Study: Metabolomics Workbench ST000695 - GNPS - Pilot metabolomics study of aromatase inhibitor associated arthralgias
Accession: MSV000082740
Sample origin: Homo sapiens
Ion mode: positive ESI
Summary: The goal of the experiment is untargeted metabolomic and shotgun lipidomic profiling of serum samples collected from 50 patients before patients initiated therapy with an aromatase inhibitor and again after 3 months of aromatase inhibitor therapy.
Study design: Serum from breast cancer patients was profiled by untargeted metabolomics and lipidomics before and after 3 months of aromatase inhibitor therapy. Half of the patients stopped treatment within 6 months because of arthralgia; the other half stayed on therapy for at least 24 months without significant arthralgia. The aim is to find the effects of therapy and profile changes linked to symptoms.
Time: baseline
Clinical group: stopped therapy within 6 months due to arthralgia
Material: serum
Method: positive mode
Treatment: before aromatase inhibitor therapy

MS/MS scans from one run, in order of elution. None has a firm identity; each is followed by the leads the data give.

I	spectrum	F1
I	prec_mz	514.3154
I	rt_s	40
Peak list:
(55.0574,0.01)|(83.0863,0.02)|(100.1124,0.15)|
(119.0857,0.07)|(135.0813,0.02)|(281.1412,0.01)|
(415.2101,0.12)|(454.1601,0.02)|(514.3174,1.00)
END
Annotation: Formula candidates: C30H44NO6+ 0.57. If C30H44NO6+: main product ions: 415.2101 C24H31O6+, 135.0813 C9H11O+, 119.0857 C9H11+, 100.1124 C6H14N+, 83.0863 C6H11+.

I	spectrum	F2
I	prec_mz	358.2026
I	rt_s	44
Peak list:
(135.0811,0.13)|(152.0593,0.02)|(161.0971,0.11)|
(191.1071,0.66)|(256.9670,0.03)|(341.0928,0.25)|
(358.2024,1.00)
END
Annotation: [M+NH4]+ of C21H24O4, probably Bisphenol A diglycidyl ether, CC(C)(c1ccc(OCC2CO2)cc1)c1ccc(OCC2CO2)cc1.
Possible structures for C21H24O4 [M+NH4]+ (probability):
- Bisphenol A diglycidyl ether, CC(C)(c1ccc(OCC2CO2)cc1)c1ccc(OCC2CO2)cc1 0.87
- none of these 0.13
Assigned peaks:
- m/z 135.0811 C9H11O+
- m/z 161.0971 C11H13O+
- m/z 191.1071 C12H15O2+
- m/z 358.2024 C21H28NO4+ (precursor)

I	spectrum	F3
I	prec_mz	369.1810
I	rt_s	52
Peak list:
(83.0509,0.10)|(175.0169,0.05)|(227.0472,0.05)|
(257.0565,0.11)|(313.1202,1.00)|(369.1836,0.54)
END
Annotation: Best ion formula, uncertain: C21H25N2O4+.
Assigned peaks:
- m/z 257.0565 C13H9N2O4+
- m/z 313.1202 C17H17N2O4+
- m/z 369.1836 C21H25N2O4+ (precursor)

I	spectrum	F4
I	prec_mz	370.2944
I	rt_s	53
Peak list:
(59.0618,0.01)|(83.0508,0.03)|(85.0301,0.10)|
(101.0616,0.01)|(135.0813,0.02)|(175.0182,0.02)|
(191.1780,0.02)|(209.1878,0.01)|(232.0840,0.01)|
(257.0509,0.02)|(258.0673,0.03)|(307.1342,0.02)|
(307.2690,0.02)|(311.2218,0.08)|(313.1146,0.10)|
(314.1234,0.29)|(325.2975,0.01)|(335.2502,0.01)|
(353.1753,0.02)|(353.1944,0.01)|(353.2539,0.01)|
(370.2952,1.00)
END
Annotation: Ion formula C21H40NO4+; adduct and structure open. This scan alone may not settle the call.

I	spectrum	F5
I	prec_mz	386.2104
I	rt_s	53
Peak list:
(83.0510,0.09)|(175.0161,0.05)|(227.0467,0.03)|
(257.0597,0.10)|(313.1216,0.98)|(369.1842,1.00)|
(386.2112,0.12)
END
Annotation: Best ion formula, uncertain: C19H33NO5P+.
Assigned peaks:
- m/z 175.0161 C6H8O4P+
- m/z 313.1216 C15H22O5P+
- m/z 369.1842 C19H30O5P+
- m/z 386.2112 C19H33NO5P+ (precursor)

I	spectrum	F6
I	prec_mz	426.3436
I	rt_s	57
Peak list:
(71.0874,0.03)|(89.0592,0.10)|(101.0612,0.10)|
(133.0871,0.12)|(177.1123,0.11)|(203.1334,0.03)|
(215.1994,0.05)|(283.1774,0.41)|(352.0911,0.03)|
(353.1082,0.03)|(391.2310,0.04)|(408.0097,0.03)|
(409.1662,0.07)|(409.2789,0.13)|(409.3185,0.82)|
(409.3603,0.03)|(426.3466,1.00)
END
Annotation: Best ion formula, uncertain: C21H48NO7+. This scan alone may not settle the call.
Possible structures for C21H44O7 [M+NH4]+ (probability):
- CCCCCCCCCOCCOCCOCCOCCOCCOCCO 0.37
- none of these 0.63
Assigned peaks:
- m/z 89.0592 C4H9O2+
- m/z 133.0871 C6H13O3+
- m/z 177.1123 C8H17O4+
- m/z 283.1774 C12H27O7+
- m/z 409.3185 C21H45O7+
- m/z 426.3466 C21H48NO7+ (precursor)

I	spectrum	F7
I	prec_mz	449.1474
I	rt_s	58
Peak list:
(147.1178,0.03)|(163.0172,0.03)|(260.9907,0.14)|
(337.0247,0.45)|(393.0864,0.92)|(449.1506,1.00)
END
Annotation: Best ion formula, uncertain: C19H31O8P2+. This scan alone may not settle the call.
Possible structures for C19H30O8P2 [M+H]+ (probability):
- CC(C)(C)c1ccc(OP2(=O)OCC3(COP(=O)(O)OC3)CO2)c(C(C)(C)C)c1 0.32
- none of these 0.68
Assigned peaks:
- m/z 337.0247 C11H15O8P2+
- m/z 393.0864 C15H23O8P2+
- m/z 449.1506 C19H31O8P2+ (precursor)

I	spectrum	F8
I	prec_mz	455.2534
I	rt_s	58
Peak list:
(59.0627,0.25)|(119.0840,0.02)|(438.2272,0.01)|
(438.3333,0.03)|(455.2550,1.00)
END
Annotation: Best ion formula, uncertain: C26H35N2O5+. This ion alone may not settle the call.

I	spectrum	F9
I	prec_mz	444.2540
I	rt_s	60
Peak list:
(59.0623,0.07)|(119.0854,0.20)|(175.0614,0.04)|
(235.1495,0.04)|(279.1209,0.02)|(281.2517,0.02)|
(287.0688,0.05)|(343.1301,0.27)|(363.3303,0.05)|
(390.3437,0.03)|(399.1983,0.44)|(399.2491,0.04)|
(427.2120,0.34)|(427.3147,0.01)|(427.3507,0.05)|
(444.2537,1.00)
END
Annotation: Mass differences fit C2H7N to 399.1983. By mass alone: 119.0854 C9H11+.

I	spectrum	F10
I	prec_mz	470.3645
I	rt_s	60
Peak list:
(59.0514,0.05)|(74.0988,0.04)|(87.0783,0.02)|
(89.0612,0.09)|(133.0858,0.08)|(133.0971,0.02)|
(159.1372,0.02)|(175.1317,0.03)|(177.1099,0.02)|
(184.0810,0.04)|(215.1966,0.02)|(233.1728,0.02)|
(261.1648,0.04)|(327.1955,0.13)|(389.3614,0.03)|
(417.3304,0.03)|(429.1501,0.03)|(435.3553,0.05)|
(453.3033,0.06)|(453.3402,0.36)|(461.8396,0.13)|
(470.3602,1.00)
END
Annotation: Mass differences fit NH3 to 453.3402. By mass alone: 133.0971 C5H13N2O2+.

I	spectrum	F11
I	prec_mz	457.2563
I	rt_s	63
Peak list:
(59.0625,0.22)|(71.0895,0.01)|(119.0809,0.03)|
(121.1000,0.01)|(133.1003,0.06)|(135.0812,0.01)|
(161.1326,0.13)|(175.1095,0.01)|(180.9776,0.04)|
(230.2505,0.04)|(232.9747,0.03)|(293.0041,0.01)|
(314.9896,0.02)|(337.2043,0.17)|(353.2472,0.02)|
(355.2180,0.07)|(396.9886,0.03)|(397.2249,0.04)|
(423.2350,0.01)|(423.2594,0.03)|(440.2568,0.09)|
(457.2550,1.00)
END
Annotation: By mass alone: 161.1326 C12H17+, 135.0812 C9H11O+, 119.0809 C4H11N2O2+.

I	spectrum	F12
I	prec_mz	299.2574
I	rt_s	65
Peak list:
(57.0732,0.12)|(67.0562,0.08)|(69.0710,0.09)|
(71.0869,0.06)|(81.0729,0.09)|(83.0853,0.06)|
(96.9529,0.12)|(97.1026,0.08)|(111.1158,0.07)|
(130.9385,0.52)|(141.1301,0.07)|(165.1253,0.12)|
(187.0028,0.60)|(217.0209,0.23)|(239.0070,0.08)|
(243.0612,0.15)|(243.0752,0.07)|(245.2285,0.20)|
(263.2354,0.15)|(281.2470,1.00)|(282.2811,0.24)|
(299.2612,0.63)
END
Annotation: Mass differences fit H2O to 281.2470. By mass alone: 83.0853 C6H11+, 69.0710 C5H9+.

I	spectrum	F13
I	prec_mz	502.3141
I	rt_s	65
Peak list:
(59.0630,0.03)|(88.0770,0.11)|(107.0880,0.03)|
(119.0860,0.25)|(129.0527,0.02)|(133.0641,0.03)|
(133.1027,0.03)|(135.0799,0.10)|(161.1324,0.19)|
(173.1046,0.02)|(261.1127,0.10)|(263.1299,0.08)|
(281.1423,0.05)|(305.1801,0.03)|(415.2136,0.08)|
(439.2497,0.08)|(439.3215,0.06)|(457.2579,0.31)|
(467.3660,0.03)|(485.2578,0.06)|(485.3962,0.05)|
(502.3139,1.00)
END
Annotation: Mass differences fit C2H7N to 457.2579. By mass alone: 161.1324 C12H17+, 119.0860 C9H11+. Formula candidates: C29H44NO6+ 0.36.

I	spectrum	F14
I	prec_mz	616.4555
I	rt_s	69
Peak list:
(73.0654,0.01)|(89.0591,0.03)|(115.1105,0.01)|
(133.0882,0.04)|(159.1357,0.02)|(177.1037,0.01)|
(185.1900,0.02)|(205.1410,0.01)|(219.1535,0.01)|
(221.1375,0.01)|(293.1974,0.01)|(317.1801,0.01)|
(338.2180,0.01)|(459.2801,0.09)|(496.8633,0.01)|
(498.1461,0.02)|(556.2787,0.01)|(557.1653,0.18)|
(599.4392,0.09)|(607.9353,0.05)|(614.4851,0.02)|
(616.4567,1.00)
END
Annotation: By mass alone: 89.0591 C4H9O2+, 73.0654 C4H9O+. Often a marker: 89.0591 (polyethylene glycol unit); isomers are possible.

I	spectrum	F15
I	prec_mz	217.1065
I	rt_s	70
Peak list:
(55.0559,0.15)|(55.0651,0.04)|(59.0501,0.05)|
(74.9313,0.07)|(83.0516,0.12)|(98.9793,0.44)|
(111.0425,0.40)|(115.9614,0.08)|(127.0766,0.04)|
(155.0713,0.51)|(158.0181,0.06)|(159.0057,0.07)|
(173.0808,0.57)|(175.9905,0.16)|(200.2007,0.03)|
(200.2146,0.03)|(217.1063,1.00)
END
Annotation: Likely Lactone G (AA-DEG), O=C1CCCCC(=O)OCCOCCO1 or a close isomer (C10H16O5, [M+H]+).

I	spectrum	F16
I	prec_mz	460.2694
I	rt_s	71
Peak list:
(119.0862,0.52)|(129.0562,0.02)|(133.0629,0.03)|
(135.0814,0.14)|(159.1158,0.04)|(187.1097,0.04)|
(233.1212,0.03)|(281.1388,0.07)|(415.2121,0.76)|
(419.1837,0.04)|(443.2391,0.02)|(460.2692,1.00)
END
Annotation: Best ion formula, uncertain: C26H38NO6+.
Assigned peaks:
- m/z 119.0862 C9H11+
- m/z 135.0814 C9H11O+
- m/z 281.1388 C15H21O5+
- m/z 415.2121 C24H31O6+
- m/z 460.2692 C26H38NO6+ (precursor)

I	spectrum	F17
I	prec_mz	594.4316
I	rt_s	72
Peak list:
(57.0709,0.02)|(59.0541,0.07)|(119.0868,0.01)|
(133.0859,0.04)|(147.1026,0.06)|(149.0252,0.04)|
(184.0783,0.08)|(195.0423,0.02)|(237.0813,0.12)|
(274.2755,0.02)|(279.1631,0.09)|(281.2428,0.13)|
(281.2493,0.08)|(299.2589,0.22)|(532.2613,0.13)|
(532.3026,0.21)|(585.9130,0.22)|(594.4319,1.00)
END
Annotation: By mass alone: 147.1026 C7H15O3+, 119.0868 C9H11+, 57.0709 C4H9+.

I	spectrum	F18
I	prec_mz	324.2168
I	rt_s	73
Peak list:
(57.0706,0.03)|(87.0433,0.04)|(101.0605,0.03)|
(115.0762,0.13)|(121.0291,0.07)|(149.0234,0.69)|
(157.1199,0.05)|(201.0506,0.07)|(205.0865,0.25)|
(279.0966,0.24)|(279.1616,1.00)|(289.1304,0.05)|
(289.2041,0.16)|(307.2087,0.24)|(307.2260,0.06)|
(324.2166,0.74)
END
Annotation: Best ion formula, uncertain: C18H30NO4+. This scan alone may not settle the call.

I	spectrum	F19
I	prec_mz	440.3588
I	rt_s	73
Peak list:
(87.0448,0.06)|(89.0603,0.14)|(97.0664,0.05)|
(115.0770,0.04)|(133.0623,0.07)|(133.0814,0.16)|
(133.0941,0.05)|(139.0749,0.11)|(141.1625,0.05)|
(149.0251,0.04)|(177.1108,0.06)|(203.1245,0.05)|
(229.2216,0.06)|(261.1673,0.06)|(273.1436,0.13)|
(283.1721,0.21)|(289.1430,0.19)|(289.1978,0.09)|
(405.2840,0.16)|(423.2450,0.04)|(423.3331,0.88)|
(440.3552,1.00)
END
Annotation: Mass differences fit NH3 to 423.3331. By mass alone: 89.0603 C4H9O2+, 87.0448 C4H7O2+. Often a marker: 89.0603 (polyethylene glycol unit); isomers are possible.

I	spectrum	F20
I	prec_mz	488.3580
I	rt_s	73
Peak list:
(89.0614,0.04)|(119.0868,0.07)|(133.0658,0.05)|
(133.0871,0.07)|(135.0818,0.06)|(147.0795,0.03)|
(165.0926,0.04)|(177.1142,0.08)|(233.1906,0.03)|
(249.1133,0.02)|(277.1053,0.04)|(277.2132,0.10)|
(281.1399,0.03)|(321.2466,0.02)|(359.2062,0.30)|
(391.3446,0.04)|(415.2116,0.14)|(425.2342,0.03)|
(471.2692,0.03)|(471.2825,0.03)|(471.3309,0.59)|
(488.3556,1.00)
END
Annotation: [M+NH4]+ of C26H46O7, probably CC(C)(C)CC(C)(C)c1ccc(OCCOCCOCCOCCOCCOCCO)cc1.
Possible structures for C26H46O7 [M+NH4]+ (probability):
- CC(C)(C)CC(C)(C)c1ccc(OCCOCCOCCOCCOCCOCCO)cc1 0.76
- none of these 0.24
Assigned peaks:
- m/z 119.0868 C9H11+
- m/z 133.0658 C9H9O+
- m/z 135.0818 C9H11O+
- m/z 233.1906 C16H25O+
- m/z 359.2062 C18H31O7+
- m/z 471.3309 C26H47O7+
- m/z 488.3556 C26H50NO7+ (precursor)

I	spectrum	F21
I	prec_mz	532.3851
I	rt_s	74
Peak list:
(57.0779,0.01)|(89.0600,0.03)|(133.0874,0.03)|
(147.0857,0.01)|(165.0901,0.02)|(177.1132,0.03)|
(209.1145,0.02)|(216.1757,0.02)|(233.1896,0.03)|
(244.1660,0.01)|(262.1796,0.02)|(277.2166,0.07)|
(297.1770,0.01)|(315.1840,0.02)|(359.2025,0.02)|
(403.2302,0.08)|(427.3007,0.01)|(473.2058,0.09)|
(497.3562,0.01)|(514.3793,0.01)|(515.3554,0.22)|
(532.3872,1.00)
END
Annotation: [M+NH4]+ of C28H50O8; best candidate, uncertain: CC(C)(C)CC(C)(C)c1ccc(OCCOCCOCCOCCOCCOCCOCCO)cc1. This scan alone may not settle the call.
Possible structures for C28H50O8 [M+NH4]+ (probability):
- CC(C)(C)CC(C)(C)c1ccc(OCCOCCOCCOCCOCCOCCOCCO)cc1 0.58
- CCCCCC(C)(C)c1ccc(OCCOCCOCCOCCOCCOCCOCCO)cc1 0.04
- CCCCCCCCc1ccc(OCCOCCOCCOCCOCCOCCOCCO)cc1 0.03
- none of these 0.35
Assigned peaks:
- m/z 216.1757 C15H22N+
- m/z 233.1896 C16H25O+
- m/z 262.1796 C16H24NO2+
- m/z 277.2166 C18H29O2+
- m/z 515.3554 C28H51O8+
- m/z 532.3872 C28H54NO8+ (precursor)

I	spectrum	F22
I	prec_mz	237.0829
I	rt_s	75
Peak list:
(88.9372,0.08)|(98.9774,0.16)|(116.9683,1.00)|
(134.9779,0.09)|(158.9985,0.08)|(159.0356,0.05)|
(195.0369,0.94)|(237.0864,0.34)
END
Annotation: Reads as calcium adduct ion (CaC8H21O3S+).
